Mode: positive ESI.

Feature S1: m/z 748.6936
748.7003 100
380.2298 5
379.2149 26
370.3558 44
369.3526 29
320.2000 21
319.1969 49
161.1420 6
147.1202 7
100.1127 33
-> Tentative composition C51H90NO2+. It comes off at 10.7 min.

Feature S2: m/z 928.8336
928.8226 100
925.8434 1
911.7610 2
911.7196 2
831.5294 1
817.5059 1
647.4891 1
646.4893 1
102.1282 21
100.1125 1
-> Small ions: 102.1282 C6H16N+, 100.1125 C6H14N+. It comes off at 10.0 min.

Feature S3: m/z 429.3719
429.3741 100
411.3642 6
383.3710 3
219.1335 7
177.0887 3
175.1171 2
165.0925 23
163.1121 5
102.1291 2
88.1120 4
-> Tentative composition C29H49O2+. It comes off at 11.1 min.

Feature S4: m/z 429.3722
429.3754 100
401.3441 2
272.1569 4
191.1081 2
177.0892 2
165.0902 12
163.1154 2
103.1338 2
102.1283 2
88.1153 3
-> Ion formula C29H49O2+; adduct and structure open. It comes off at 12.1 min.

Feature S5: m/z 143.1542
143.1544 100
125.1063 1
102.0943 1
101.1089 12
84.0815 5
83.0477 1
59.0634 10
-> Tentative composition C8H19N2+. This scan alone may not settle the call. It comes off at 17.8 min.

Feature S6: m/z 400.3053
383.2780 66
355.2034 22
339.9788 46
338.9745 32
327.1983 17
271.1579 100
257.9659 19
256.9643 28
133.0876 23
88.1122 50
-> Small ions: 88.1122 C5H14N+. It comes off at 18.0 min.

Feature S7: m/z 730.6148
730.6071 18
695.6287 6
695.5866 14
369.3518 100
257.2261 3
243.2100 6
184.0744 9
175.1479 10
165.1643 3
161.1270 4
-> Likely the lipid CE 22:6;O (C49H76O3, [M+NH4]+). It comes off at 9.1 min.
Peak assignments: 175.1479 C13H19+; 243.2100 C18H27+; 369.3518 C27H45+; 730.6071 C49H80NO3+ (precursor)

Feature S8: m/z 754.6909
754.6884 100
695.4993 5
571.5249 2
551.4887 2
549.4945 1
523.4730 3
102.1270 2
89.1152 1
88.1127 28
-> Small ions: 102.1270 C6H16N+, 88.1127 C5H14N+. It comes off at 9.0 min.

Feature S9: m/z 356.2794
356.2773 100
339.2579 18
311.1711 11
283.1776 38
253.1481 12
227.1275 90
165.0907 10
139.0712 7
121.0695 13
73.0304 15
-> Candidate ion formulas, none certain: C20H38NO4+, score 0.57. If C20H38NO4+: fragment formulas: 227.1275 C12H19O4+, 165.0907 C10H13O2+. It comes off at 18.0 min.

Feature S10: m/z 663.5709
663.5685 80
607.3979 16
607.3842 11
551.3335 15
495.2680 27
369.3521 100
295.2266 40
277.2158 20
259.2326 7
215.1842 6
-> Ion C45H75O3+, likely [M+H]+ of C45H74O3; structure open. Class: Steroids and steroid derivatives. This scan alone may not settle the call. It comes off at 9.4 min.
Peak assignments: 277.2158 C18H29O2+; 295.2266 C18H31O3+; 369.3521 C27H45+; 663.5685 C45H75O3+ (precursor)

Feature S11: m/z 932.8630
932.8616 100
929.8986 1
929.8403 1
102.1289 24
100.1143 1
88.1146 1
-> Tentative composition C59H114NO6+. This scan alone may not settle the call. It comes off at 10.4 min.

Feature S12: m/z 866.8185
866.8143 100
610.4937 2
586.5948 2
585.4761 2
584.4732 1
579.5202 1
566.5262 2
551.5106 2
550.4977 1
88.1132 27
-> Tentative composition C54H108NO6+. It comes off at 10.3 min.

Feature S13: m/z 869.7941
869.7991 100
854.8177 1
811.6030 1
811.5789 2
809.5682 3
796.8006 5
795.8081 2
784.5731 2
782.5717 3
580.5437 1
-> Ion formula C55H106NaO5+; adduct and structure open. This ion alone may not settle the call. It comes off at 11.2 min.

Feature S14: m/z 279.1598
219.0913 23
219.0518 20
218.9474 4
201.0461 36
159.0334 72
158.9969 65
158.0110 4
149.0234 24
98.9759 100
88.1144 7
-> Likely calcium adduct ion: CaC10H27N2O4+. It comes off at 11.4 min.

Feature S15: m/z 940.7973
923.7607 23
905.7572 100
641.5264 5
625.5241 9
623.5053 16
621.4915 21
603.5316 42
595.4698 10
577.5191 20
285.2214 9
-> Tentative composition C59H106NO7+. It comes off at 9.5 min.
Peak assignments: 285.2214 C20H29O+; 577.5191 C37H69O4+; 623.5053 C41H67O4+; 625.5241 C41H69O4+; 905.7572 C59H101O6+

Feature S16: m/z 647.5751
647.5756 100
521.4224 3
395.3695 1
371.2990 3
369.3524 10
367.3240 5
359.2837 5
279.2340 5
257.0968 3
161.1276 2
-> Ion C45H75O2+, likely [M+H]+ of C45H74O2; structure open. It comes off at 9.2 min.

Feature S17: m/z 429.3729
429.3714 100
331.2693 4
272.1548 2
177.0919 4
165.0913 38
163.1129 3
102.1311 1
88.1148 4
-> Tentative composition C29H49O2+. It comes off at 9.8 min.
Peak assignments: 163.1129 C11H15O+; 165.0913 C10H13O2+; 177.0919 C11H13O2+; 429.3714 C29H49O2+ (precursor)

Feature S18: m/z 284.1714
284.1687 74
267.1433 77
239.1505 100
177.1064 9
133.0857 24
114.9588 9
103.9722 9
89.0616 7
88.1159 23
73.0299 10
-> Candidate ion formulas, none certain: C11H26NO7+, score 0.48. Neutral losses: CH3NO to 239.1505. It comes off at 18.0 min.

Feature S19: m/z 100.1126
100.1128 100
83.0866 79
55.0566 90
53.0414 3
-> Ion formula C6H14N+; adduct and structure open. It comes off at 17.8 min.

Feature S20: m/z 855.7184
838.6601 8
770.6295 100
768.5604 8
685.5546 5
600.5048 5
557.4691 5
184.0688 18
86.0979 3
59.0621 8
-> Tentative composition C53H95N2O6+. This ion alone may not settle the call. It comes off at 9.5 min.
Peak assignments: 557.4691 C35H61N2O3+; 685.5546 C42H73N2O5+; 770.6295 C48H84NO6+

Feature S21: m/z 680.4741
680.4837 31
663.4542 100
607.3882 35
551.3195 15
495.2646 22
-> Candidate ion formulas, none certain: C35H70NO9S+, score 0.13. It comes off at 16.8 min.

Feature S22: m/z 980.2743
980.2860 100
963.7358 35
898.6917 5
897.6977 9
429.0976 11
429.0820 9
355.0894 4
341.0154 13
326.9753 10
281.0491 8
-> Likely siloxane background ion. This scan alone may not settle the call. It comes off at 9.7 min.

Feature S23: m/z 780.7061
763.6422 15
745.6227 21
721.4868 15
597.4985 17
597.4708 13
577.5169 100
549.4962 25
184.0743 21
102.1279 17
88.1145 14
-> Tentative composition C48H94NO6+. This scan alone may not settle the call. It comes off at 9.2 min.

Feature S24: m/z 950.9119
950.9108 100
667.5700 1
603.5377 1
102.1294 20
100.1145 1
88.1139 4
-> Tentative composition C60H120NO6+. This scan alone may not settle the call. It comes off at 10.9 min.

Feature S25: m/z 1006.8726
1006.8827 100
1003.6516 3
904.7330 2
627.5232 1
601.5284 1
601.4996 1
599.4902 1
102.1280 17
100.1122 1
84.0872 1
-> Tentative composition C65H116NO6+. This scan alone may not settle the call. It comes off at 10.2 min.
Peak assignments: 100.1122 C6H14N+; 102.1280 C6H16N+; 1006.8827 C65H116NO6+ (precursor)

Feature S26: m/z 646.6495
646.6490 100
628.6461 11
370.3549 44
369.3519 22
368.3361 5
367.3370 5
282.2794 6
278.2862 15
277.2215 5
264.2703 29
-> Tentative composition C43H84NO2+. It comes off at 9.0 min.

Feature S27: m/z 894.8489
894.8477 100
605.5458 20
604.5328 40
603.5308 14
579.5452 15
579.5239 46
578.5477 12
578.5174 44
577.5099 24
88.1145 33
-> Ion formula C56H112NO6+; adduct and structure open. It comes off at 10.6 min.

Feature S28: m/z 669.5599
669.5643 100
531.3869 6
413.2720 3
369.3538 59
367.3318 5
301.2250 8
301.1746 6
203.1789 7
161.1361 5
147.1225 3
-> Ion C47H73O2+, likely [M+H]+ of C47H72O2; structure open. This scan alone may not settle the call. It comes off at 9.0 min.
Ranked candidates for C47H72O2 [M+H]+: CC(C=CC1=C(C)CCCC1(C)C)=CC=CC(C)=CC(=O)OC1CCC2(C)C(=CCC3C2CCC2(C)C(C(C)CCCC(C)C)CCC32)C1 (0.18); CC(C=CC1=C(C)CCCC1(C)C)=CC=CC(C)=CC(=O)OC1CCC2(C)C(=CCC3C4CC(C(C)CCCC(C)C)CC4(C)CCC32)C1 (0.08); not listed (0.74)
Peak assignments: 203.1789 C15H23+; 369.3538 C27H45+; 669.5643 C47H73O2+ (precursor)

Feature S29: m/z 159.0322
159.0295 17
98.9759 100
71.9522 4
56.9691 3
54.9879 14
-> Likely inorganic or metal-containing ion. It comes off at 18.0 min.

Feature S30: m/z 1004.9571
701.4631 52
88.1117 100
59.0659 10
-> Tentative composition C64H126NO6+. It comes off at 11.3 min.

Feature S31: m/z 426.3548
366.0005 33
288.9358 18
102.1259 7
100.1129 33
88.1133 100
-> Small ions: 100.1129 C6H14N+, 88.1133 C5H14N+. It comes off at 16.3 min.

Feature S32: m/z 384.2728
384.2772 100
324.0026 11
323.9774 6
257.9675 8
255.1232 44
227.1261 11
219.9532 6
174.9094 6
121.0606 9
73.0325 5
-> Tentative composition C21H38NO5+. This scan alone may not settle the call. It comes off at 18.0 min.

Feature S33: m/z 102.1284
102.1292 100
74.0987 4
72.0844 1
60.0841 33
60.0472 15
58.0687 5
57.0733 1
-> Tentative composition C6H16N+. It comes off at 11.2 min.

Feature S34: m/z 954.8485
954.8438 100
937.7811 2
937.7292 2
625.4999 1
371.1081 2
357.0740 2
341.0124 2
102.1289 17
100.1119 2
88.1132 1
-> Small ions: 102.1289 C6H16N+, 100.1119 C6H14N+, 88.1132 C5H14N+. It comes off at 10.1 min.

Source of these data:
This injection: method: QTOF positive mode; run type: pooled QC
Data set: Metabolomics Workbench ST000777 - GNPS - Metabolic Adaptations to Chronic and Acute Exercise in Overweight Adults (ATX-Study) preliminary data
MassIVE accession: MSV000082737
